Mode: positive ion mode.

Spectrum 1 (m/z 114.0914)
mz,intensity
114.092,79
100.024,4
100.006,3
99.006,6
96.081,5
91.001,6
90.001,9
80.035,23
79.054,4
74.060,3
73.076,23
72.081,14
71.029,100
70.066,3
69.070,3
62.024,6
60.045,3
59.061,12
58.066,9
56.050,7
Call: Composition C6H12NO+; not identified further. Some main peaks are unassigned, so the spectrum may be mixed. RT = 423 s

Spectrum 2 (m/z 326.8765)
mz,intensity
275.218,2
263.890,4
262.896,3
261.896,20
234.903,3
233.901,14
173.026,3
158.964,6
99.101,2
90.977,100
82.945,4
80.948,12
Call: Reads as inorganic or metal-containing ion. RT = 423 s

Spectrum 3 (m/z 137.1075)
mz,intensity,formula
137.107,100,C8H13N2+ (precursor)
133.837,1,
123.013,1,
122.084,1,C7H10N2+•
119.061,3,
111.055,6,
110.096,1,C7H12N+ (loss of HCN)
110.071,1,
110.060,1,
109.076,4,C6H9N2+ (loss of C2H4)
97.076,2,C5H9N2+ (loss of C3H4)
96.081,3,C6H10N+ (loss of C2H3N)
96.056,1,
96.044,1,
95.061,5,C5H7N2+ (loss of C3H6)
72.029,1,
68.050,1,C4H6N+ (loss of C4H7N)
56.050,2,C3H6N+ (loss of C5H7N)
Call: Composition C8H13N2+; not identified further. RT = 421 s

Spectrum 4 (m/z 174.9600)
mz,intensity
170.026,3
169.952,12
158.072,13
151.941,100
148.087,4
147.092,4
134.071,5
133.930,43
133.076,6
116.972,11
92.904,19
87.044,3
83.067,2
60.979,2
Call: Reads as inorganic or metal-containing ion. This scan alone may not settle the call. RT = 424 s

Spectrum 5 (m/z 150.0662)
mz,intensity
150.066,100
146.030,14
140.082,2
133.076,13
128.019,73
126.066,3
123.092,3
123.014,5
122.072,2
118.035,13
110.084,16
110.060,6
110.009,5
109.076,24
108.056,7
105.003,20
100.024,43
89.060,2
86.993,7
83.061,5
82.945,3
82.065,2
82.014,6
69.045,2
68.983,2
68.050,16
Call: Composition C7H8N3O+; not identified further. This scan alone may not settle the call. RT = 422 s

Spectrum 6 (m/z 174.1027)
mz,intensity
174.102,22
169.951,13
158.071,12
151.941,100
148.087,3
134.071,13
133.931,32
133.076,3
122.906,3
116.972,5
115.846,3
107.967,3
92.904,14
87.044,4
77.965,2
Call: Best ion formula, uncertain: C10H12N3+. This spectrum alone may not be enough to confirm it. Some main peaks are unassigned, so the spectrum may be mixed. RT = 425 s

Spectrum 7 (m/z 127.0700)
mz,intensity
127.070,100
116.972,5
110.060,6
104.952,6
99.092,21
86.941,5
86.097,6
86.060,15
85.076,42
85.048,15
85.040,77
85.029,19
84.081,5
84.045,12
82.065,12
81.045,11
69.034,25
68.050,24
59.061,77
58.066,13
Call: No formula scored well. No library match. RT = 422 s

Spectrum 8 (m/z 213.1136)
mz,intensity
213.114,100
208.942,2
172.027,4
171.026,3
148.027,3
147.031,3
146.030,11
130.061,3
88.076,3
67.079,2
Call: Best ion formula, uncertain: C12H13N4+. Another ion of the same compound would help confirm this. RT = 422 s

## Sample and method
Source given for the study: environmental samples
Instrument: Q Exactive
Preparation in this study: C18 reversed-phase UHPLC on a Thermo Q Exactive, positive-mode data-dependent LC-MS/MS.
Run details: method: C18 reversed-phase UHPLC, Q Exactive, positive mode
Data set: EMP 500 Metabolomics
Repository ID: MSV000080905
